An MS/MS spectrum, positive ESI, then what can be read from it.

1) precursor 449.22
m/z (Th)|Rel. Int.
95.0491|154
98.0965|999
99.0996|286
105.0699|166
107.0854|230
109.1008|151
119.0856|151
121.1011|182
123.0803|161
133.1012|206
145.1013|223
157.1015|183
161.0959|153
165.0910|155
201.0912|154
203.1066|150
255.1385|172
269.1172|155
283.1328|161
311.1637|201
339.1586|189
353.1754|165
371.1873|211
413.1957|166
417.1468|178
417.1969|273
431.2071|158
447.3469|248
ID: Fragments with one fitting formula: 157.1015 C12H13+, 145.1013 C11H13+, 133.1012 C10H13+, 107.0854 C8H11+, 98.0965 C6H12N+. Formula: undetermined. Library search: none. Retention 7.8 min.

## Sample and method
Source given for the study: environmental samples
Mass spectrometer: Q Exactive
Sample metadata: material: coral reef seawater dissolved organic matter; extract: PPL solid phase extraction; setting: coral reef
Title: Coral Reef DOM - HRAMP
Tags: Coral reef, DOM, Dissolved Organic Matter, Environmental Metabolomics
